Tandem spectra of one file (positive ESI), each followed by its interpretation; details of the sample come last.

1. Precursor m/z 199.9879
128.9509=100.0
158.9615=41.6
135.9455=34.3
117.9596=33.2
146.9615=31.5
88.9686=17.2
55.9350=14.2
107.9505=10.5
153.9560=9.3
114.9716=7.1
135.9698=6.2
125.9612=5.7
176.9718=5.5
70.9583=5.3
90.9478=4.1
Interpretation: Reads as inorganic or metal-containing ion. Retention time: 9.7 min.

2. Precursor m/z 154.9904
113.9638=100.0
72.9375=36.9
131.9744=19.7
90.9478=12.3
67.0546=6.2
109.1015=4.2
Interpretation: Reads as inorganic or metal-containing ion. Retention time: 9.8 min.

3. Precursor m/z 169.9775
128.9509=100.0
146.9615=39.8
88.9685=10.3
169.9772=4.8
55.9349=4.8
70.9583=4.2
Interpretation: Reads as inorganic or metal-containing ion. Retention time: 9.8 min.

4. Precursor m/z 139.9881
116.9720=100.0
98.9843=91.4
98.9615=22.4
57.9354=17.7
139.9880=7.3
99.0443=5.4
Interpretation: Reads as inorganic or metal-containing ion. Retention time: 9.8 min.

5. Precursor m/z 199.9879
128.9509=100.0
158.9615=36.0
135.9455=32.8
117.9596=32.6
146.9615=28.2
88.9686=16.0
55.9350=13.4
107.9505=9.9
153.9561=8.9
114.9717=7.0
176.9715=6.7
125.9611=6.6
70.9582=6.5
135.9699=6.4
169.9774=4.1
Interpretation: Reads as inorganic or metal-containing ion. Retention time: 9.8 min.

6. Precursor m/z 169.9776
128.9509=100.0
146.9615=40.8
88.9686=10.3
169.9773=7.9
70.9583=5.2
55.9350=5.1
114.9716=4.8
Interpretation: Reads as inorganic or metal-containing ion. Retention time: 9.9 min.

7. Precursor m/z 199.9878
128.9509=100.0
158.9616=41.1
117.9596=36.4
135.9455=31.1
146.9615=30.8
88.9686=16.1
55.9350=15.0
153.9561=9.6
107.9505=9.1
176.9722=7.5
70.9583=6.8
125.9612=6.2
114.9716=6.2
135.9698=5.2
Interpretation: Reads as inorganic or metal-containing ion. Retention time: 9.9 min.

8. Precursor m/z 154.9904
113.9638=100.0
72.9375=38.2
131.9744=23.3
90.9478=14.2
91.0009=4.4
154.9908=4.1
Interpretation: Reads as inorganic or metal-containing ion. Retention time: 9.9 min.

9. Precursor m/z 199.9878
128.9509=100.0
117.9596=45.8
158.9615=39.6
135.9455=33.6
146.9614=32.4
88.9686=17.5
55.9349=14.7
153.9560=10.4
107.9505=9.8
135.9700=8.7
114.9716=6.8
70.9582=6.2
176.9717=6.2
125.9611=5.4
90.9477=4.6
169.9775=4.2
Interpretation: Reads as inorganic or metal-containing ion. Retention time: 10.1 min.

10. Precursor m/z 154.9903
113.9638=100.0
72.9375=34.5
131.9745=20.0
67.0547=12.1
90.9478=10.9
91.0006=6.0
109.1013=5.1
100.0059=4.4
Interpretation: Reads as iron adduct ion (FeC4H7N2O+). Retention time: 10.1 min.

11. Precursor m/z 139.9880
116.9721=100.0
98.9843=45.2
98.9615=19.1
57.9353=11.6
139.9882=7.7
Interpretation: Reads as inorganic or metal-containing ion. Retention time: 10.1 min.

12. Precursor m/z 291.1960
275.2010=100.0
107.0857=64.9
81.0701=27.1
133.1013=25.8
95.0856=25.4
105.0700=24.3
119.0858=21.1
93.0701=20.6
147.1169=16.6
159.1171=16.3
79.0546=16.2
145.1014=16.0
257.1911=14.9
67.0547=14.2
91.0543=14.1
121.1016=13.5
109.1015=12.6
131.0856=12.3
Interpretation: The ion is C18H27O3+. Retention time: 10.1 min.
Peak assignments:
- 67.0547: C5H7+
- 79.0546: C6H7+
- 81.0701: C6H9+
- 91.0543: C7H7+
- 93.0701: C7H9+
- 95.0856: C7H11+
- 105.0700: C8H9+
- 107.0857: C8H11+
- 109.1015: C8H13+
- 119.0858: C9H11+
- 131.0856: C10H11+
- 133.1013: C10H13+
- 145.1014: C11H13+
- 147.1169: C11H15+
- 159.1171: C12H15+

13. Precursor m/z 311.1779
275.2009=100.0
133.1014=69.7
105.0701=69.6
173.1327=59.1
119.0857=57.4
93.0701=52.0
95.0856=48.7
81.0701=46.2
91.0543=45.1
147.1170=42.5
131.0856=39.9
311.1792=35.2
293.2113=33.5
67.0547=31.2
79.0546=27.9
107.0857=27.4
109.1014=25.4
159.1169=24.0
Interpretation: Best ion formula, uncertain: C18H28ClO2+. Retention time: 10.1 min.
Peak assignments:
- 67.0547: C5H7+
- 79.0546: C6H7+
- 81.0701: C6H9+
- 91.0543: C7H7+
- 93.0701: C7H9+
- 95.0856: C7H11+
- 105.0701: C8H9+
- 107.0857: C8H11+
- 109.1014: C8H13+
- 119.0857: C9H11+
- 131.0856: C10H11+
- 133.1014: C10H13+
- 147.1170: C11H15+
- 159.1169: C12H15+
- 173.1327: C13H17+
- 275.2009: C18H27O2+ (HCl lost)
- 311.1792: C18H28ClO2+ (precursor)

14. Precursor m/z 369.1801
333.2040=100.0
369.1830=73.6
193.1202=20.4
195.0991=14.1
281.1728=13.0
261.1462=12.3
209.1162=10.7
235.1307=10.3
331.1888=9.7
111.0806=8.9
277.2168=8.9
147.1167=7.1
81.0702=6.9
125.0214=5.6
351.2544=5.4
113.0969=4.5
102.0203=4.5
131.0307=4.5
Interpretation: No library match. No formula scored well. Mass differences fit HCl to 333.2040. Small ions: 147.1167 C11H15+, 111.0806 C7H11O+, 81.0702 C6H9+. Retention time: 10.1 min.

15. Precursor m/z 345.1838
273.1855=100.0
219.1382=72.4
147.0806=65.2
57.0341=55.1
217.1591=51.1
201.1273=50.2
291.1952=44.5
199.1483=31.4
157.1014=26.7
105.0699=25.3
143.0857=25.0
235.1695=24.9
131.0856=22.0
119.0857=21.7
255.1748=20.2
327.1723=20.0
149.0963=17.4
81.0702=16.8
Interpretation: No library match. No formula scored well. Mass differences fit H2O to 327.1723. Small ions: 157.1014 C12H13+, 149.0963 C10H13O+, 143.0857 C11H11+, 131.0856 C10H11+, 119.0857 C9H11+, 105.0699 C8H9+, 81.0702 C6H9+, 57.0341 C3H5O+. Retention time: 10.2 min.

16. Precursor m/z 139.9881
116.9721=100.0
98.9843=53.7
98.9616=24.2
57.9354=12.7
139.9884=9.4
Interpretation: Reads as inorganic or metal-containing ion. Retention time: 10.2 min.

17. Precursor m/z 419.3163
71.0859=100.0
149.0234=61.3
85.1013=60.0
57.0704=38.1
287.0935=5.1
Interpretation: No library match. Ranked ion formulas (unconfirmed): C26H43O4+ 0.89. If right, neutral C26H42O4, [M+H]+. Under C26H43O4+: main product ions: 149.0234 C8H5O3+, 85.1013 C6H13+, 71.0859 C5H11+, 57.0704 C4H9+. Retention time: 10.3 min.

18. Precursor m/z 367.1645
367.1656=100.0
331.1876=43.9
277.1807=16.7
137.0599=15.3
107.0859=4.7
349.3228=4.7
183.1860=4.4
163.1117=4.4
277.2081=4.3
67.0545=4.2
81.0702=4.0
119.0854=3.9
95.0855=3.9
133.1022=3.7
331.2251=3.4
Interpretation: Ion C18H29ClNaO4+, likely [M+Na]+ of C18H29ClO4; structure open. A better scan would help confirm this. Retention time: 10.3 min.
Peak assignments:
- 67.0545: C5H7+
- 81.0702: C6H9+
- 95.0855: C7H11+
- 107.0859: C8H11+
- 119.0854: C9H11+
- 133.1022: C10H13+
- 137.0599: C8H9O2+
- 163.1117: C11H15O+
- 277.1807: C17H25O3+ (CH4ClNaO lost)
- 331.1876: C18H28NaO4+ (HCl lost)
- 367.1656: C18H29ClNaO4+ (precursor)

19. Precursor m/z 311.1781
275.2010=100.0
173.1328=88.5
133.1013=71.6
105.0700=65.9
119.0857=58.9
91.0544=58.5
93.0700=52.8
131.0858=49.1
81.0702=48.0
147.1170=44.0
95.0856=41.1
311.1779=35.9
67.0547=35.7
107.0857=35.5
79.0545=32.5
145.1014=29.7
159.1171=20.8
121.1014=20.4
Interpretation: Best ion formula, uncertain: C18H28ClO2+. Retention time: 10.3 min.
Peak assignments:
- 67.0547: C5H7+
- 79.0545: C6H7+
- 81.0702: C6H9+
- 91.0544: C7H7+
- 93.0700: C7H9+
- 95.0856: C7H11+
- 105.0700: C8H9+
- 107.0857: C8H11+
- 119.0857: C9H11+
- 131.0858: C10H11+
- 133.1013: C10H13+
- 145.1014: C11H13+
- 147.1170: C11H15+
- 159.1171: C12H15+
- 173.1328: C13H17+
- 275.2010: C18H27O2+ (HCl lost)
- 311.1779: C18H28ClO2+ (precursor)

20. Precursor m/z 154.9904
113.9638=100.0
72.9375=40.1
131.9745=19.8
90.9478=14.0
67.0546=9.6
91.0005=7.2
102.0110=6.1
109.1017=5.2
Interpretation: Reads as inorganic or metal-containing ion. Retention time: 10.3 min.

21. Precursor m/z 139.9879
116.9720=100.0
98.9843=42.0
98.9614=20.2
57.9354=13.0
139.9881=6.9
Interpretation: Reads as inorganic or metal-containing ion. Retention time: 10.3 min.

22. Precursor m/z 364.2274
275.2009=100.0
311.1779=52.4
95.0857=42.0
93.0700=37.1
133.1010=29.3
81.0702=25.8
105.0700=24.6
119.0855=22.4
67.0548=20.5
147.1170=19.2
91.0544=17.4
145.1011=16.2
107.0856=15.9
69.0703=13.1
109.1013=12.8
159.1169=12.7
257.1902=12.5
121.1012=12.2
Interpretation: Best ion formula, uncertain: C18H35ClNO4+. Retention time: 10.3 min.
Peak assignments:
- 67.0548: C5H7+
- 69.0703: C5H9+
- 81.0702: C6H9+
- 91.0544: C7H7+
- 93.0700: C7H9+
- 95.0857: C7H11+
- 105.0700: C8H9+
- 107.0856: C8H11+
- 109.1013: C8H13+
- 119.0855: C9H11+
- 133.1010: C10H13+
- 145.1011: C11H13+
- 147.1170: C11H15+
- 159.1169: C12H15+
- 311.1779: C18H28ClO2+ (2 H2O + NH3 lost)

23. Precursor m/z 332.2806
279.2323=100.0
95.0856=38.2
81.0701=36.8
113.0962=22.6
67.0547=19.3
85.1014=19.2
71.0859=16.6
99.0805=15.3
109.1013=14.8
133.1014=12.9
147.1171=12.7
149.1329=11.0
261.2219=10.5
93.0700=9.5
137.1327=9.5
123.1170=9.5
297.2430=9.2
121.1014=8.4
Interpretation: Ion C18H38NO4+, likely [M+NH4]+ of C18H34O4; structure open. Retention time: 10.4 min.
Peak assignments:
- 67.0547: C5H7+
- 71.0859: C5H11+
- 81.0701: C6H9+
- 85.1014: C6H13+
- 93.0700: C7H9+
- 95.0856: C7H11+
- 99.0805: C6H11O+
- 109.1013: C8H13+
- 113.0962: C7H13O+
- 123.1170: C9H15+
- 133.1014: C10H13+
- 137.1327: C10H17+
- 147.1171: C11H15+
- 149.1329: C11H17+
- 261.2219: C18H29O+ (H9NO3 lost)
- 279.2323: C18H31O2+ (2 H2O + NH3 lost)
- 297.2430: C18H33O3+ (H2O + NH3 lost)

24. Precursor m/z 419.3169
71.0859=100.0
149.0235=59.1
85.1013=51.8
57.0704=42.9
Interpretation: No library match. Ranked ion formulas (unconfirmed): C26H43O4+ 0.73. If right, neutral C26H42O4, [M+H]+. Under C26H43O4+: main product ions: 149.0235 C8H5O3+, 85.1013 C6H13+, 71.0859 C5H11+, 57.0704 C4H9+. Retention time: 10.4 min.

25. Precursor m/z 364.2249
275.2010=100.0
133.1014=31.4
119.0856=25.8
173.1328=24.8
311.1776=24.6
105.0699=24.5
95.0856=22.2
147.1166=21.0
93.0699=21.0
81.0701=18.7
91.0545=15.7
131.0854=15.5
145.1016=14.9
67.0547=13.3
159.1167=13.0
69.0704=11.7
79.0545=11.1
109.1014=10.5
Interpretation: Best ion formula, uncertain: C18H35ClNO4+. Retention time: 10.4 min.
Peak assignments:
- 67.0547: C5H7+
- 69.0704: C5H9+
- 79.0545: C6H7+
- 81.0701: C6H9+
- 91.0545: C7H7+
- 93.0699: C7H9+
- 95.0856: C7H11+
- 105.0699: C8H9+
- 109.1014: C8H13+
- 119.0856: C9H11+
- 131.0854: C10H11+
- 133.1014: C10H13+
- 145.1016: C11H13+
- 147.1166: C11H15+
- 159.1167: C12H15+
- 173.1328: C13H17+
- 311.1776: C18H28ClO2+ (2 H2O + NH3 lost)

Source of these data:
Instrument: Q Exactive
Run details: material: Pickles; extract: methanol-water 1:1; method: reverse phase C18, positive ESI, Q Exactive
Data set: Burger ingredients common human diet
